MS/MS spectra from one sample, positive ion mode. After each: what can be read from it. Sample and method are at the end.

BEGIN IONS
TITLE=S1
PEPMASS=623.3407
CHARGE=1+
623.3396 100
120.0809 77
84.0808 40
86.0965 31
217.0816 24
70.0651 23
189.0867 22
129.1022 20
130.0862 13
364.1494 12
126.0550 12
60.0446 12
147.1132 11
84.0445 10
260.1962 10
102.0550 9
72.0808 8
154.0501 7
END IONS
Ion formula probably C29H47N6O9+. It comes off at 3.5 min.
Peak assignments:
m/z 60.0446 C2H6NO+
m/z 70.0651 C4H8N+
m/z 72.0808 C4H10N+
m/z 84.0445 C4H6NO+
m/z 84.0808 C5H10N+
m/z 86.0965 C5H12N+
m/z 102.0550 C4H8NO2+
m/z 120.0809 C8H10N+
m/z 126.0550 C6H8NO2+
m/z 129.1022 C6H13N2O+
m/z 130.0862 C6H12NO2+
m/z 147.1132 C6H15N2O2+
m/z 154.0501 C7H8NO3+
m/z 189.0867 C7H13N2O4+
m/z 217.0816 C8H13N2O5+
m/z 260.1962 C12H26N3O3+
m/z 364.1494 C17H22N3O6+
m/z 623.3396 precursor
Possible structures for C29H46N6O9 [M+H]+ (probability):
CCC(C)C(NC(=O)C(CCC(=O)O)NC(=O)C(CO)NC(=O)C(N)Cc1ccccc1)C(=O)NC(CCCCN)C(=O)O (in silico), p=0.06
CC(C)CC(NC(=O)C(N)Cc1ccccc1)C(=O)NCC(=O)NC(C(=O)NC(C(=O)NC(CO)C(=O)O)C(C)O)C(C)C, p=0.05
none of these, p=0.89

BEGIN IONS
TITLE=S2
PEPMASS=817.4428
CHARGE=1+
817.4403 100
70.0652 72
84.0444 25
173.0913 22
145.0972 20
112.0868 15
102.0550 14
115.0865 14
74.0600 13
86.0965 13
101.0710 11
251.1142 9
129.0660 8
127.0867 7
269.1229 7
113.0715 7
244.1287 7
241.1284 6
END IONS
Ion formula probably C34H61N10O13+. Class: Carboxylic acids and derivatives. It comes off at 3.5 min.
Peak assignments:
m/z 70.0652 C4H8N+
m/z 74.0600 C3H8NO+
m/z 84.0444 C4H6NO+
m/z 86.0965 C5H12N+
m/z 101.0710 C4H9N2O+
m/z 102.0550 C4H8NO2+
m/z 112.0868 C5H10N3+
m/z 113.0715 C5H9N2O+
m/z 115.0865 C5H11N2O+
m/z 127.0867 C6H11N2O+
m/z 129.0660 C5H9N2O2+
m/z 145.0972 C6H13N2O2+
m/z 173.0913 C7H13N2O3+
m/z 244.1287 C10H18N3O4+
m/z 251.1142 C11H15N4O3+
m/z 817.4403 precursor

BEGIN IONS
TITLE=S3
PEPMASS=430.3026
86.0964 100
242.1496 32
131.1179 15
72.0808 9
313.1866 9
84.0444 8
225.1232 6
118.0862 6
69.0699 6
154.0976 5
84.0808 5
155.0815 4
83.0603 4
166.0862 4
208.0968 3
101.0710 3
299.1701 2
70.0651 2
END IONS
Ion C20H40N5O5+, likely [M+H]+ of C20H39N5O5; structure open. A better scan would help confirm this. It comes off at 3.4 min.
Peak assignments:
m/z 69.0699 C5H9+
m/z 72.0808 C4H10N+
m/z 83.0603 C4H7N2+
m/z 84.0444 C4H6NO+
m/z 84.0808 C5H10N+
m/z 86.0964 C5H12N+
m/z 118.0862 C5H12NO2+
m/z 131.1179 C6H15N2O+
m/z 154.0976 C7H12N3O+
m/z 155.0815 C7H11N2O2+
m/z 225.1232 C11H17N2O3+
m/z 242.1496 C11H20N3O3+
m/z 313.1866 C14H25N4O4+

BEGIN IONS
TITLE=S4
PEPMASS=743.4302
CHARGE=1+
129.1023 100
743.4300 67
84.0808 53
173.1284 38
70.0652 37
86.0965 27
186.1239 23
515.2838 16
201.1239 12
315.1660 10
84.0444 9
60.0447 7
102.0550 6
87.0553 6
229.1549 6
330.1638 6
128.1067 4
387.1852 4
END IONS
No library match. Formula: undetermined. Small ions: 173.1284 C8H17N2O2+, 129.1023 C6H13N2O+, 102.0550 C4H8NO2+, 87.0553 C3H7N2O+, 86.0965 C5H12N+, 84.0808 C5H10N+, 84.0444 C4H6NO+, 70.0652 C4H8N+, 60.0447 C2H6NO+. It comes off at 3.6 min.

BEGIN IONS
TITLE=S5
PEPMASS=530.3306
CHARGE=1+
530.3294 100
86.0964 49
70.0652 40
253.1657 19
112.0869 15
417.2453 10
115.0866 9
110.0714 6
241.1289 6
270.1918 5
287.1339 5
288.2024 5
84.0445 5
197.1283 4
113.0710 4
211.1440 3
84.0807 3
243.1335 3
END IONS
Ion C23H44N7O7+, likely [M+H]+ of C23H43N7O7; structure open. A better scan would help confirm this. It comes off at 3.4 min.
Peak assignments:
m/z 70.0652 C4H8N+
m/z 84.0445 C4H6NO+
m/z 84.0807 C5H10N+
m/z 86.0964 C5H12N+
m/z 110.0714 C5H8N3+
m/z 112.0869 C5H10N3+
m/z 113.0710 C5H9N2O+
m/z 115.0866 C5H11N2O+
m/z 197.1283 C10H17N2O2+
m/z 211.1440 C11H19N2O2+
m/z 243.1335 C11H19N2O4+
m/z 270.1918 C12H24N5O2+
m/z 288.2024 C12H26N5O3+
m/z 417.2453 C17H33N6O6+
m/z 530.3294 precursor

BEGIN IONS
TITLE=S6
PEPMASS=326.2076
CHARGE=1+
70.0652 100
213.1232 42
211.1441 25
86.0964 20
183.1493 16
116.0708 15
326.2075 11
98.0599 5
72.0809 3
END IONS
Tentatively Ile-Pro-Pro, CCC(C)C(N)C(=O)N1CCCC1C(=O)N1CCCC1C(=O)O or a related isomer (C16H27N3O4, [M+H]+). Class: Polypeptides. It comes off at 3.2 min.
Peak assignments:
m/z 70.0652 C4H8N+
m/z 86.0964 C5H12N+
m/z 98.0599 C5H8NO+
m/z 116.0708 C5H10NO2+
m/z 183.1493 C10H19N2O+
m/z 211.1441 C11H19N2O2+
m/z 213.1232 C10H17N2O3+
m/z 326.2075 precursor
Possible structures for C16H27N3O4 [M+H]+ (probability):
Ile-Pro-Pro, CCC(C)C(N)C(=O)N1CCCC1C(=O)N1CCCC1C(=O)O, p=0.57
Leu-Pro-Pro, CC(C)CC(N)C(=O)N1CCCC1C(=O)N1CCCC1C(=O)O, p=0.13
none of these, p=0.30

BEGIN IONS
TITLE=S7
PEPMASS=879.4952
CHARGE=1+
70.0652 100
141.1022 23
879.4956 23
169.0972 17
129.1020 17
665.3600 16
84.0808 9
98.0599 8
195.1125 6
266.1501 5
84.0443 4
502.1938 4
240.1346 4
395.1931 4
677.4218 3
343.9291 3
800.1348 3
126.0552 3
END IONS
Ion formula probably C40H67N10O12+. It comes off at 3.3 min.
Peak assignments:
m/z 70.0652 C4H8N+
m/z 84.0808 C5H10N+
m/z 98.0599 C5H8NO+
m/z 129.1020 C6H13N2O+
m/z 141.1022 C7H13N2O+
m/z 169.0972 C8H13N2O2+
m/z 195.1125 C10H15N2O2+
m/z 266.1501 C13H20N3O3+
m/z 879.4956 precursor

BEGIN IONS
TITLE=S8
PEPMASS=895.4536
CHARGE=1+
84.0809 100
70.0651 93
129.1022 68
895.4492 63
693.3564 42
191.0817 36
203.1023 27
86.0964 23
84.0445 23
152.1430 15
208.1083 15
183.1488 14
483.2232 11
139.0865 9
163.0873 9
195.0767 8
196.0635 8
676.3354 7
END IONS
Ion C39H63N10O14+, likely [M+H]+ of C39H62N10O14; structure open. It comes off at 3.6 min.
Peak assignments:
m/z 70.0651 C4H8N+
m/z 84.0445 C4H6NO+
m/z 84.0809 C5H10N+
m/z 86.0964 C5H12N+
m/z 129.1022 C6H13N2O+
m/z 139.0865 C7H11N2O+
m/z 152.1430 C10H18N+
m/z 163.0873 C9H11N2O+
m/z 183.1488 C10H19N2O+
m/z 191.0817 C10H11N2O2+
m/z 195.0767 C9H11N2O3+
m/z 203.1023 C8H15N2O4+
m/z 208.1083 C10H14N3O2+
m/z 895.4492 precursor

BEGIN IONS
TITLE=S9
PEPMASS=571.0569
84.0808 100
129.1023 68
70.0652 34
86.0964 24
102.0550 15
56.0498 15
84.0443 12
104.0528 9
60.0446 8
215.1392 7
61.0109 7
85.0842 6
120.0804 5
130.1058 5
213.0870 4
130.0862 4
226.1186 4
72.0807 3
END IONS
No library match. Formula: undetermined. Small ions: 129.1023 C6H13N2O+, 120.0804 C8H10N+, 102.0550 C4H8NO2+, 86.0964 C5H12N+, 84.0808 C5H10N+, 84.0443 C4H6NO+, 70.0652 C4H8N+, 60.0446 C2H6NO+, 56.0498 C3H6N+. It comes off at 3.6 min.

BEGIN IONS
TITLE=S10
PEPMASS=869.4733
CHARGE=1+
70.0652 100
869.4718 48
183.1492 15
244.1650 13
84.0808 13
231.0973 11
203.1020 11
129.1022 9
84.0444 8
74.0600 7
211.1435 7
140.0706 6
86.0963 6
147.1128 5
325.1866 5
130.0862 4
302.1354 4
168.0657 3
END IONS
Tentatively CC(C)CC(NC(=O)C1CCCN1C(=O)C(C)NC(=O)C(CCC(=O)O)NC(=O)C(N)C(C)O)C(=O)NC(CC(N)=O)C(=O)N1CCCC1C(=O)NC(CCCCN)C(=O)O or a related isomer (C38H64N10O13, [M+H]+). Class: Polypeptides. It comes off at 3.3 min.
Peak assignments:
m/z 70.0652 C4H8N+
m/z 74.0600 C3H8NO+
m/z 84.0444 C4H6NO+
m/z 84.0808 C5H10N+
m/z 86.0963 C5H12N+
m/z 129.1022 C6H13N2O+
m/z 140.0706 C7H10NO2+
m/z 147.1128 C6H15N2O2+
m/z 183.1492 C10H19N2O+
m/z 203.1020 C8H15N2O4+
m/z 211.1435 C11H19N2O2+
m/z 231.0973 C9H15N2O5+
m/z 244.1650 C11H22N3O3+
m/z 869.4718 precursor
Possible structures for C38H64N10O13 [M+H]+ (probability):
CC(C)CC(NC(=O)C1CCCN1C(=O)C(C)NC(=O)C(CCC(=O)O)NC(=O)C(N)C(C)O)C(=O)NC(CC(N)=O)C(=O)N1CCCC1C(=O)NC(CCCCN)C(=O)O, p=0.35
CCC(C)C(NC(=O)C1CCCN1C(=O)C(C)NC(=O)C(CCC(=O)O)NC(=O)C(N)C(C)O)C(=O)NC(CC(N)=O)C(=O)N1CCCC1C(=O)NC(CCCCN)C(=O)O (in silico), p=0.03
none of these, p=0.62

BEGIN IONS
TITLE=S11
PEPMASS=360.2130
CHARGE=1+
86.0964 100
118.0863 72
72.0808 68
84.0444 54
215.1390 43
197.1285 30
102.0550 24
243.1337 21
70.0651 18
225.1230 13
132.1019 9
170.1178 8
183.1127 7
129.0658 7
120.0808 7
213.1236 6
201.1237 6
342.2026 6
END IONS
Tentatively Glu-Ile-Val, CCC(C)C(NC(=O)C(N)CCC(=O)O)C(=O)NC(C(=O)O)C(C)C or a related isomer (C16H29N3O6, [M+H]+). Class: Polypeptides. It comes off at 3.6 min.
Peak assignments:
m/z 70.0651 C4H8N+
m/z 72.0808 C4H10N+
m/z 84.0444 C4H6NO+
m/z 86.0964 C5H12N+
m/z 102.0550 C4H8NO2+
m/z 118.0863 C5H12NO2+
m/z 120.0808 C8H10N+
m/z 129.0658 C5H9N2O2+
m/z 132.1019 C6H14NO2+
m/z 170.1178 C9H16NO2+
m/z 183.1127 C9H15N2O2+
m/z 197.1285 C10H17N2O2+
m/z 201.1237 C9H17N2O3+
m/z 213.1236 C10H17N2O3+
m/z 215.1390 C10H19N2O3+
m/z 225.1230 C11H17N2O3+
m/z 243.1337 C11H19N2O4+
m/z 342.2026 C16H28N3O5+
Possible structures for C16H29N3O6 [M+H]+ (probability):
Glu-Ile-Val, CCC(C)C(NC(=O)C(N)CCC(=O)O)C(=O)NC(C(=O)O)C(C)C, p=0.34
Glu-Leu-Val, CC(C)CC(NC(=O)C(N)CCC(=O)O)C(=O)NC(C(=O)O)C(C)C, p=0.09
none of these, p=0.57

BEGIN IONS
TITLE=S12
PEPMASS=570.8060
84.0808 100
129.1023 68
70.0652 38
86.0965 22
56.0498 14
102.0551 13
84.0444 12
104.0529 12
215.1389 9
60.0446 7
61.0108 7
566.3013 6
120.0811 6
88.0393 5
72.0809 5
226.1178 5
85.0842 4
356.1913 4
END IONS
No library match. Formula: undetermined. Small ions: 129.1023 C6H13N2O+, 120.0811 C8H10N+, 102.0551 C4H8NO2+, 88.0393 C3H6NO2+, 86.0965 C5H12N+, 84.0808 C5H10N+, 84.0444 C4H6NO+, 70.0652 C4H8N+, 60.0446 C2H6NO+, 56.0498 C3H6N+. It comes off at 3.5 min.

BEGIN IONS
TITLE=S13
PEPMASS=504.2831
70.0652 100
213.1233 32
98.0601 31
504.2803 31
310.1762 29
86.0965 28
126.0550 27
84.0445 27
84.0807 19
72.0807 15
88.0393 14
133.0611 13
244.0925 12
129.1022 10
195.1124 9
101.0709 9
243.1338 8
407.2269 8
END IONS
Likely O=C(O)C1CCCN1C(=O)C1CCCN1C(=O)C1CCCN1C(=O)C1CCCN1C(=O)C1CCCN1 or a close isomer (C25H37N5O6, [M+H]+). It comes off at 3.2 min.
Peak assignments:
m/z 70.0652 C4H8N+
m/z 72.0807 C4H10N+
m/z 84.0445 C4H6NO+
m/z 84.0807 C5H10N+
m/z 86.0965 C5H12N+
m/z 88.0393 C3H6NO2+
m/z 98.0601 C5H8NO+
m/z 101.0709 C4H9N2O+
m/z 126.0550 C6H8NO2+
m/z 129.1022 C6H13N2O+
m/z 133.0611 C4H9N2O3+
m/z 195.1124 C10H15N2O2+
m/z 213.1233 C10H17N2O3+
m/z 243.1338 C11H19N2O4+
m/z 244.0925 C9H14N3O5+
m/z 310.1762 C15H24N3O4+
m/z 504.2803 precursor
Possible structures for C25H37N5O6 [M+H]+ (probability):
O=C(O)C1CCCN1C(=O)C1CCCN1C(=O)C1CCCN1C(=O)C1CCCN1C(=O)C1CCCN1, p=0.75
none of these, p=0.25

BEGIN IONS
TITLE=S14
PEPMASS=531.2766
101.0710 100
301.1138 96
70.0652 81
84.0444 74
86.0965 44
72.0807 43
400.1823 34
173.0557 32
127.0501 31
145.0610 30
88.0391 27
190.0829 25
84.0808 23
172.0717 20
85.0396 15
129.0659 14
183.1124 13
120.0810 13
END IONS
Ion formula probably C22H39N6O9+. The call may need more than this one scan. It comes off at 3.6 min.
Peak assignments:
m/z 70.0652 C4H8N+
m/z 72.0807 C4H10N+
m/z 84.0444 C4H6NO+
m/z 84.0808 C5H10N+
m/z 85.0396 C3H5N2O+
m/z 86.0965 C5H12N+
m/z 88.0391 C3H6NO2+
m/z 101.0710 C4H9N2O+
m/z 120.0810 C8H10N+
m/z 127.0501 C5H7N2O2+
m/z 129.0659 C5H9N2O2+
m/z 145.0610 C5H9N2O3+
m/z 172.0717 C6H10N3O3+
m/z 173.0557 C6H9N2O4+
m/z 183.1124 C9H15N2O2+
m/z 190.0829 C6H12N3O4+
m/z 301.1138 C11H17N4O6+
m/z 400.1823 C16H26N5O7+

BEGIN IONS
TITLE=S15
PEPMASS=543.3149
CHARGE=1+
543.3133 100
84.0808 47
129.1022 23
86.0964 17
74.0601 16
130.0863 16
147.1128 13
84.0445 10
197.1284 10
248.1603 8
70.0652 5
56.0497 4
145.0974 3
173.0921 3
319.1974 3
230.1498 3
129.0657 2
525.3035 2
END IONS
Ion C24H43N6O8+, likely [M+H]+ of C24H42N6O8; structure open. It comes off at 3.3 min.
Peak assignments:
m/z 56.0497 C3H6N+
m/z 70.0652 C4H8N+
m/z 74.0601 C3H8NO+
m/z 84.0445 C4H6NO+
m/z 84.0808 C5H10N+
m/z 86.0964 C5H12N+
m/z 129.0657 C5H9N2O2+
m/z 129.1022 C6H13N2O+
m/z 130.0863 C6H12NO2+
m/z 145.0974 C6H13N2O2+
m/z 147.1128 C6H15N2O2+
m/z 173.0921 C7H13N2O3+
m/z 197.1284 C10H17N2O2+
m/z 230.1498 C10H20N3O3+
m/z 248.1603 C10H22N3O4+
m/z 319.1974 C13H27N4O5+
m/z 525.3035 C24H41N6O7+
m/z 543.3133 precursor
Possible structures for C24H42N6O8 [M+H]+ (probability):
CC(C)CC(NC(=O)C1CCC(=O)N1)C(=O)NC(C)C(=O)NC(C(=O)NC(CCCCN)C(=O)O)C(C)O (in silico), p=0.11
none of these, p=0.89

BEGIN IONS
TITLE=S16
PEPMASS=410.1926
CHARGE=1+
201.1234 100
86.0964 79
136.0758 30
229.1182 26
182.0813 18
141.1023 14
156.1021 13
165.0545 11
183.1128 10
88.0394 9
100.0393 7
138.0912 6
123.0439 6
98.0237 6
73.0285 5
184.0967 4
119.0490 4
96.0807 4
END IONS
Tentatively Asp-Ile-Tyr, CCC(C)C(NC(=O)C(N)CC(=O)O)C(=O)NC(Cc1ccc(O)cc1)C(=O)O or a related isomer (C19H27N3O7, [M+H]+). Class: Polypeptides. It comes off at 3.6 min.
Peak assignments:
m/z 73.0285 C3H5O2+
m/z 86.0964 C5H12N+
m/z 88.0394 C3H6NO2+
m/z 98.0237 C4H4NO2+
m/z 100.0393 C4H6NO2+
m/z 119.0490 C8H7O+
m/z 123.0439 C7H7O2+
m/z 136.0758 C8H10NO+
m/z 138.0912 C8H12NO+
m/z 141.1023 C7H13N2O+
m/z 156.1021 C8H14NO2+
m/z 165.0545 C9H9O3+
m/z 182.0813 C9H12NO3+
m/z 183.1128 C9H15N2O2+
m/z 184.0967 C9H14NO3+
m/z 201.1234 C9H17N2O3+
m/z 229.1182 C10H17N2O4+
Possible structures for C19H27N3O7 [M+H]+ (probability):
Asp-Ile-Tyr, CCC(C)C(NC(=O)C(N)CC(=O)O)C(=O)NC(Cc1ccc(O)cc1)C(=O)O, p=0.32
Asp-Leu-Tyr, CC(C)CC(NC(=O)C(N)CC(=O)O)C(=O)NC(Cc1ccc(O)cc1)C(=O)O, p=0.08
none of these, p=0.60

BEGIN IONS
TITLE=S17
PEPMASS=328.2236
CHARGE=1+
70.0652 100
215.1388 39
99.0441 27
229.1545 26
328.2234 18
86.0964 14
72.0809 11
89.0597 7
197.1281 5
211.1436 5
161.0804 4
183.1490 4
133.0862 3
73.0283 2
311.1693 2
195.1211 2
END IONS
Ion C16H30N3O4+, likely [M+H]+ of C16H29N3O4; structure open. It comes off at 3.7 min.
Peak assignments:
m/z 70.0652 C4H8N+
m/z 72.0809 C4H10N+
m/z 86.0964 C5H12N+
m/z 99.0441 C5H7O2+
m/z 197.1281 C10H17N2O2+
m/z 211.1436 C11H19N2O2+
m/z 215.1388 C10H19N2O3+
m/z 229.1545 C11H21N2O3+
m/z 328.2234 precursor
Possible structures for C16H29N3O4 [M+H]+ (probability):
Ile-Pro-Val, CCC(C)C(N)C(=O)N1CCCC1C(=O)NC(C(=O)O)C(C)C, p=0.13
none of these, p=0.87

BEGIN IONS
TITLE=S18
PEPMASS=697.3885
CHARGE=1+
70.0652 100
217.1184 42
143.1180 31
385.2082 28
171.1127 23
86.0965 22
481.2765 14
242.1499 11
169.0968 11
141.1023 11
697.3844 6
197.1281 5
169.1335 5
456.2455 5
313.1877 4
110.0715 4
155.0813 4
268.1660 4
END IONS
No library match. Formula: undetermined. Small ions: 171.1127 C8H15N2O2+, 143.1180 C7H15N2O+, 141.1023 C7H13N2O+, 86.0965 C5H12N+, 70.0652 C4H8N+. It comes off at 3.7 min.

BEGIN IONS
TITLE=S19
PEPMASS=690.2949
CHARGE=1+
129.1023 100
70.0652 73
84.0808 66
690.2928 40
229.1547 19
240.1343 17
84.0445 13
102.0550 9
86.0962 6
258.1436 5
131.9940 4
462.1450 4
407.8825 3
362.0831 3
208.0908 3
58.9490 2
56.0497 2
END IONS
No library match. Formula candidates: C26H48N3O18+, score 0.10. Small ions: 129.1023 C6H13N2O+, 102.0550 C4H8NO2+, 86.0962 C5H12N+, 84.0808 C5H10N+, 84.0445 C4H6NO+, 70.0652 C4H8N+. It comes off at 3.4 min.

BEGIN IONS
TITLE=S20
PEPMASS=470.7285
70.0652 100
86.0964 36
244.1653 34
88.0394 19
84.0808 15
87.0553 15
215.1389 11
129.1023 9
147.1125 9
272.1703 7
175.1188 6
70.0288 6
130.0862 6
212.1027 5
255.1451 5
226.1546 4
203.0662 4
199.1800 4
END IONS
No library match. Formula: undetermined. Small ions: 147.1125 C6H15N2O2+, 130.0862 C6H12NO2+, 129.1023 C6H13N2O+, 88.0394 C3H6NO2+, 87.0553 C3H7N2O+, 86.0964 C5H12N+, 84.0808 C5H10N+, 70.0652 C4H8N+, 70.0288 C3H4NO+. It comes off at 3.3 min.

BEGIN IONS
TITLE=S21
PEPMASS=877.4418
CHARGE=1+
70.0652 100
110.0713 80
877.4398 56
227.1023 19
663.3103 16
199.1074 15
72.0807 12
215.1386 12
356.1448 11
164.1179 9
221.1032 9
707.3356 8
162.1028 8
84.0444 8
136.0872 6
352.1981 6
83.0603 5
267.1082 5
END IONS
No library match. Formula: undetermined. Small ions: 164.1179 C9H14N3+, 162.1028 C9H12N3+, 110.0713 C5H8N3+, 84.0444 C4H6NO+, 72.0807 C4H10N+, 70.0652 C4H8N+. It comes off at 3.2 min.

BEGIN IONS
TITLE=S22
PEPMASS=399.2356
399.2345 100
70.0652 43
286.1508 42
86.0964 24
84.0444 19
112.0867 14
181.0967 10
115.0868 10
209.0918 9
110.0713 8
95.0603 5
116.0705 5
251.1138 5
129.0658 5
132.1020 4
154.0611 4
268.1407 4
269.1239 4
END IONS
Likely magnesium adduct ion: MgC18H35N2O6+. It comes off at 3.5 min.

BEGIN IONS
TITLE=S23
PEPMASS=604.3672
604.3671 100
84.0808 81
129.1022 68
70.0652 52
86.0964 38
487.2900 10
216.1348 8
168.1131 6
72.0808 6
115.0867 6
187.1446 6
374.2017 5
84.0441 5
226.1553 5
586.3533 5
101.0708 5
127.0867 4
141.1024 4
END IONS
Ion C26H50N7O9+, likely [M+H]+ of C26H49N7O9; structure open. It comes off at 3.4 min.
Peak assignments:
m/z 70.0652 C4H8N+
m/z 72.0808 C4H10N+
m/z 84.0441 C4H6NO+
m/z 84.0808 C5H10N+
m/z 86.0964 C5H12N+
m/z 101.0708 C4H9N2O+
m/z 115.0867 C5H11N2O+
m/z 127.0867 C6H11N2O+
m/z 129.1022 C6H13N2O+
m/z 141.1024 C7H13N2O+
m/z 168.1131 C8H14N3O+
m/z 187.1446 C9H19N2O2+
m/z 216.1348 C9H18N3O3+
m/z 226.1553 C11H20N3O2+
m/z 374.2017 C15H28N5O6+
m/z 586.3533 C26H48N7O8+
m/z 604.3671 precursor

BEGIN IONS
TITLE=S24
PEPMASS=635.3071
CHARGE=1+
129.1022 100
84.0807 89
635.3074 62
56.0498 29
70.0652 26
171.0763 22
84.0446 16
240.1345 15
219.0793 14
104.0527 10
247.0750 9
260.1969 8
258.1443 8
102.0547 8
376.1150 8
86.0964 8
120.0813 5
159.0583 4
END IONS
Ion C29H43N6O10+, likely [M+H]+ of C29H42N6O10; structure open. A better scan would help confirm this. It comes off at 3.5 min.
Peak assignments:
m/z 56.0498 C3H6N+
m/z 70.0652 C4H8N+
m/z 84.0446 C4H6NO+
m/z 84.0807 C5H10N+
m/z 86.0964 C5H12N+
m/z 102.0547 C4H8NO2+
m/z 120.0813 C8H10N+
m/z 129.1022 C6H13N2O+
m/z 171.0763 C7H11N2O3+
m/z 219.0793 C14H9N3+•
m/z 240.1345 C11H18N3O3+
m/z 247.0750 C17H11O2+
m/z 258.1443 C11H20N3O4+
m/z 260.1969 C12H26N3O3+
m/z 376.1150 C17H18N3O7+
m/z 635.3074 precursor
Possible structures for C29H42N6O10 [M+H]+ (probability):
CC(C)C(NC(=O)C1CCCN1C(=O)C(CCC(=O)O)NC(=O)C(CCC(N)=O)NC(=O)C(N)Cc1ccc(O)cc1)C(=O)O (in silico), p=0.16
none of these, p=0.84

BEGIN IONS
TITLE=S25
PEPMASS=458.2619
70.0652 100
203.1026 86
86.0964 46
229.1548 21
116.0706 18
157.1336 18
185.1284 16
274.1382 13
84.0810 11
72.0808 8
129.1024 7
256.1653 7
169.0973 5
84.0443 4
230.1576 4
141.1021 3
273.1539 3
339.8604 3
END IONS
Tentatively CC(C)CC(NC(=O)C(C)NC(=O)C1CCCN1C(=O)C(N)CO)C(=O)NC(C)C(=O)O or a related isomer (C20H35N5O7, [M+H]+). Class: Polypeptides. It comes off at 3.3 min.
Peak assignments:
m/z 70.0652 C4H8N+
m/z 72.0808 C4H10N+
m/z 84.0443 C4H6NO+
m/z 84.0810 C5H10N+
m/z 86.0964 C5H12N+
m/z 116.0706 C5H10NO2+
m/z 129.1024 C6H13N2O+
m/z 157.1336 C8H17N2O+
m/z 169.0973 C8H13N2O2+
m/z 185.1284 C9H17N2O2+
m/z 203.1026 C8H15N2O4+
m/z 229.1548 C11H21N2O3+
m/z 256.1653 C12H22N3O3+

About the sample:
Sample origin: Homo sapiens
Acquired on: Q Exactive
Sample metadata: clinical group: cystic fibrosis; treatment: after Trikafta
Study: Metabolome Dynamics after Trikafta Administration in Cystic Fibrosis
